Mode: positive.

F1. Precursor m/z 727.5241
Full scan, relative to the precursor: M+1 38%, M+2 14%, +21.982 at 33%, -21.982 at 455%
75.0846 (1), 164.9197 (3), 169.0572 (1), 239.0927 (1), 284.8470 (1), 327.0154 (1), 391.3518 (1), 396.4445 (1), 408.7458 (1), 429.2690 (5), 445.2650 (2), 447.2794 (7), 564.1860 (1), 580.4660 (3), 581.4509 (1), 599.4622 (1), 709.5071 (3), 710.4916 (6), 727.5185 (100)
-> Ion formula probably C41H72N2NaO7+. (p = 0.66). Elutes at 8.0 min. Energy setting: 27.
Peaks:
  727.5185 C41H72N2NaO7+ precursor
  710.4916 C41H69NNaO7+
  709.5071 C41H70N2NaO6+
  580.4660 C36H63NNaO3+
  447.2794 C23H40N2NaO5+
  445.2650 C23H38N2NaO5+
  429.2690 C23H38N2NaO4+
  239.0927 C15H13NO2+•
  169.0572 C5H10N2NaO3+
Ranked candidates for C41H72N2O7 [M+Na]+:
  CCCCCC=CCC=CCCCCCCCC(=O)OC(C=CCCCCCCCC)CCCCCCC(=O)NCC(=O)NC(CO)C(=O)O: 48%
  something else: 52%

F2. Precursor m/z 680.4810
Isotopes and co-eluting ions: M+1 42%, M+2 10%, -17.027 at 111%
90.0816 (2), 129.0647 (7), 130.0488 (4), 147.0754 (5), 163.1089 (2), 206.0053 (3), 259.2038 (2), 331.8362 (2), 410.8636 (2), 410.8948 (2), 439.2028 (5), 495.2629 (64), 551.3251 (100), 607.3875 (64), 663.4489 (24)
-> Likely Tris(2,4-di-tert-butylphenyl)phosphate, CC(C)(C)c1ccc(OP(=O)(Oc2ccc(C(C)(C)C)cc2C(C)(C)C)Oc2ccc(C(C)(C)C)cc2C(C)(C)C)c(C(C)(C)C)c1 or a close isomer (C42H63O4P, [M+NH4]+). Class: Organic phosphoric acids and derivatives. (p = 0.74). Elutes at 8.1 min. Energy setting: 27.
Peaks:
  663.4489 C42H64O4P+
  607.3875 C38H56O4P+
  551.3251 C34H48O4P+
  495.2629 C30H40O4P+
Ranked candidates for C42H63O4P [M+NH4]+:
  Tris(2,4-di-tert-butylphenyl)phosphate, CC(C)(C)c1ccc(OP(=O)(Oc2ccc(C(C)(C)C)cc2C(C)(C)C)Oc2ccc(C(C)(C)C)cc2C(C)(C)C)c(C(C)(C)C)c1: 35%
  tris(3,5-ditert-butylphenyl) phosphate, CC(C)(C)c1cc(OP(=O)(Oc2cc(C(C)(C)C)cc(C(C)(C)C)c2)Oc2cc(C(C)(C)C)cc(C(C)(C)C)c2)cc(C(C)(C)C)c1: 4%
  something else: 61%

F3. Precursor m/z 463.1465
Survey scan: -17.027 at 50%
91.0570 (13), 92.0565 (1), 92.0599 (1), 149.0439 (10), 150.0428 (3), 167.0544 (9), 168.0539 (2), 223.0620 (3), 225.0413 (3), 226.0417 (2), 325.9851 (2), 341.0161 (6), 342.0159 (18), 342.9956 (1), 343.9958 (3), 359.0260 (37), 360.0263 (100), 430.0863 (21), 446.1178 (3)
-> Reads as siloxane background ion. (p = 0.95). Elutes at 8.1 min. Energy setting: 27.

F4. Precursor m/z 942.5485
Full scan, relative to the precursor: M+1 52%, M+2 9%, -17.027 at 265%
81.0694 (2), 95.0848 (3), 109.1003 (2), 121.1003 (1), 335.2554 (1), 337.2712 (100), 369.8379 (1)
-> Ion formula probably C45H86NO15P2+. Another ion of the same compound would help confirm this. (p = 0.89). Elutes at 8.1 min. Energy setting: 27.
Peaks:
  337.2712 C21H37O3+

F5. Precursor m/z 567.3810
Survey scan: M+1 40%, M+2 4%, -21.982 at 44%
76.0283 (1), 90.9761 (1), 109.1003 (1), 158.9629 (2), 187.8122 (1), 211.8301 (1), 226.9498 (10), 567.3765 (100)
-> Composition C29H56N2NaO5S+; not identified further. Another ion of the same compound would help confirm this. Elutes at 8.1 min. Energy setting: 27.

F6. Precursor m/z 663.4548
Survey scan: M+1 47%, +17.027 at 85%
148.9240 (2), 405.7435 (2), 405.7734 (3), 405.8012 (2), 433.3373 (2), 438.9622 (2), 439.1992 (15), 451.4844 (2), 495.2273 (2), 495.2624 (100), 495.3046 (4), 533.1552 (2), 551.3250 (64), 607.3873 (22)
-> Likely Tris(2,4-di-tert-butylphenyl)phosphate, CC(C)(C)c1ccc(OP(=O)(Oc2ccc(C(C)(C)C)cc2C(C)(C)C)Oc2ccc(C(C)(C)C)cc2C(C)(C)C)c(C(C)(C)C)c1 or a close isomer (C42H63O4P, [M+H]+). Class: Organic phosphoric acids and derivatives. (p = 0.75). Elutes at 8.1 min. Energy setting: 27.
Peaks:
  607.3873 C38H56O4P+
  551.3250 C34H48O4P+
  495.2624 C30H40O4P+
  439.1992 C26H32O4P+
Ranked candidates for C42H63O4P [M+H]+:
  Tris(2,4-di-tert-butylphenyl)phosphate, CC(C)(C)c1ccc(OP(=O)(Oc2ccc(C(C)(C)C)cc2C(C)(C)C)Oc2ccc(C(C)(C)C)cc2C(C)(C)C)c(C(C)(C)C)c1: 40%
  tris(3,5-ditert-butylphenyl) phosphate, CC(C)(C)c1cc(OP(=O)(Oc2cc(C(C)(C)C)cc(C(C)(C)C)c2)Oc2cc(C(C)(C)C)cc(C(C)(C)C)c2)cc(C(C)(C)C)c1: 4%
  something else: 56%

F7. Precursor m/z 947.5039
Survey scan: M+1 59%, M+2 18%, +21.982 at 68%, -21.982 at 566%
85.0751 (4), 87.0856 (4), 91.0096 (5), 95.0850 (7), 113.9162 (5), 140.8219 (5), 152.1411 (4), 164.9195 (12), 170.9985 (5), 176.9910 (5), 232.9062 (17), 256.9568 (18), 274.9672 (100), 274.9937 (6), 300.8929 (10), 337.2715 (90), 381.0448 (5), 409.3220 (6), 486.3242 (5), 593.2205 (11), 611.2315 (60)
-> [M+Na]+ of C45H82O15P2; a weak lead is CCCCCC=CCC=CCCCCCCCC(=O)OCC(O)COP(=O)(O)OCC(O)COP(=O)(O)OCC(O)COC(=O)CCCCCCCC=CCC=CCCCCC or something close to it. (p = 0.64). Elutes at 8.1 min. Energy setting: 27.
Peaks:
  611.2315 C24H46NaO12P2+
  593.2205 C24H44NaO11P2+
  337.2715 C21H37O3+
  274.9672 C3H10NaO9P2+
  256.9568 C3H8NaO8P2+
  176.9910 C3H7NaO5P+
  95.0850 C7H11+
Ranked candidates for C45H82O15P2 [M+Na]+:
  CCCCCC=CCC=CCCCCCCCC(=O)OCC(O)COP(=O)(O)OCC(O)COP(=O)(O)OCC(O)COC(=O)CCCCCCCC=CCC=CCCCCC: 64%
  something else: 36%

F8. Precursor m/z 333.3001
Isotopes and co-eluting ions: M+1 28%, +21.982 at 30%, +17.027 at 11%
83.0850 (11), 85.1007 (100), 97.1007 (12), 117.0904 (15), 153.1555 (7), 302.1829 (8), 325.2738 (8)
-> C19H41O4+; most likely C19H40O4 as [M+H]+. No structure assigned. (p = 0.76). Elutes at 8.1 min. Energy setting: 27.
Peaks:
  117.0904 C6H13O2+
  97.1007 C7H13+
  85.1007 C6H13+
  83.0850 C6H11+
Ranked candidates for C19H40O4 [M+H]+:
  1-[1-(1-decoxypropan-2-yloxy)propan-2-yloxy]propan-2-ol, CCCCCCCCCCOCC(C)OCC(C)OCC(C)O: 7%
  2-[2-(2-tridecoxyethoxy)ethoxy]ethanol, CCCCCCCCCCCCCOCCOCCOCCO: 3%
  something else: 90%

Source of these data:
Organism or sample type: Helicoverpa armigera
Acquired on: Thermo Fusion Tribrid Orbitrap
Study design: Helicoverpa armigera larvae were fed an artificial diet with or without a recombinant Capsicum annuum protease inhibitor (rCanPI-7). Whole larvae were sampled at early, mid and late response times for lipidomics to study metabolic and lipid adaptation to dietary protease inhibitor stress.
Material: whole larvae
Time: mid response (12-24 h)
Treatment: artificial diet (control)
Medium: artificial diet
Method: positive mode
Title: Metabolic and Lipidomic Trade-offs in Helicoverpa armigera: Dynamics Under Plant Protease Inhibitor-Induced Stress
